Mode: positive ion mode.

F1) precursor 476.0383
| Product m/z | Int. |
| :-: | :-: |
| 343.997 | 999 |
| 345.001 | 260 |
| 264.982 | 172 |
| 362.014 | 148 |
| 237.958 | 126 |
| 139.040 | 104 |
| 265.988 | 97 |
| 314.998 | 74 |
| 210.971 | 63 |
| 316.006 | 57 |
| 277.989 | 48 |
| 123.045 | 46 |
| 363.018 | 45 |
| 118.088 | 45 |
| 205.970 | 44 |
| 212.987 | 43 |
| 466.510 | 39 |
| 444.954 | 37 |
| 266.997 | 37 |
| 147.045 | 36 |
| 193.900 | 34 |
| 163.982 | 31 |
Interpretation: Precursor loses C5H8O4 to 343.997. Small ions: 139.040 C7H7O3+. Elutes at 1.2 min.

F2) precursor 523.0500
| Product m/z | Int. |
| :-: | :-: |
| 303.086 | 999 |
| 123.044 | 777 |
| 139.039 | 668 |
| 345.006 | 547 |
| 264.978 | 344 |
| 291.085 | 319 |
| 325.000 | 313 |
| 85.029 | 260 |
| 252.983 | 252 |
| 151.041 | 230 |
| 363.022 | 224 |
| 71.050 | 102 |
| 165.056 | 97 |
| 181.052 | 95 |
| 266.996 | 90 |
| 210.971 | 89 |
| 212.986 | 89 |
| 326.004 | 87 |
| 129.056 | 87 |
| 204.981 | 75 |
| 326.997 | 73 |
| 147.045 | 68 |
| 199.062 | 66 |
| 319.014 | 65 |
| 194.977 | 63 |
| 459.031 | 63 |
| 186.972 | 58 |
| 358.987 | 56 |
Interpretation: Small ions: 85.029 C4H5O2+, 71.050 C4H7O+. Elutes at 1.2 min.

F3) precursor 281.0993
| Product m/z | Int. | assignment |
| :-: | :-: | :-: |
| 170.057 | 999 | C8H10O4+• |
| 265.144 | 461 |  |
| 167.072 | 403 |  |
| 113.024 | 391 | C5H5O3+ (loss of C9H12O3) |
| 99.045 | 273 | C5H7O2+ (loss of C9H10O4) |
| 95.086 | 262 | C7H11+ (loss of C7H6O6) |
| 265.109 | 251 |  |
| 243.056 | 240 |  |
| 193.046 | 184 |  |
| 183.102 | 150 | C10H15O3+ (loss of C4H2O3) |
| 139.040 | 144 | C7H7O3+ (loss of C7H10O3) |
| 225.112 | 142 | C12H17O4+ (loss of C2O2) |
| 57.071 | 117 | C4H9+ |
| 261.065 | 114 |  |
| 181.088 | 112 |  |
| 109.066 | 110 |  |
| 95.050 | 109 | C6H7O+ (loss of C8H10O5) |
| 267.124 | 102 |  |
| 107.086 | 101 | C8H11+ (loss of C6H6O6) |
| 69.070 | 100 | C5H9+ |
| 69.034 | 97 | C4H5O+ |
| 257.073 | 97 |  |
| 81.071 | 97 | C6H9+ |
| 179.072 | 92 |  |
| 181.050 | 88 | C9H9O4+ (loss of C5H8O2) |
| 266.147 | 87 |  |
| 97.065 | 85 | C6H9O+ (loss of C8H8O5) |
| 125.097 | 83 |  |
Interpretation: Ion formula probably C14H17O6+. The call may need more than this one scan. Estimated probability 0.65. Elutes at 1.2 min.

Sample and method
Organism or sample type: Homo sapiens
Acquired on: Q Exactive
Study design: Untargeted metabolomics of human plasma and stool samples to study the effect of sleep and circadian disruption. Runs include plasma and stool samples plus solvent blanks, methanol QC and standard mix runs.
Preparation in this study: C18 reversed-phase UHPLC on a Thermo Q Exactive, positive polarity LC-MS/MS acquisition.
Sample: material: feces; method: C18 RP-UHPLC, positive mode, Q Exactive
Data set: ONR HumanStudy
Accession: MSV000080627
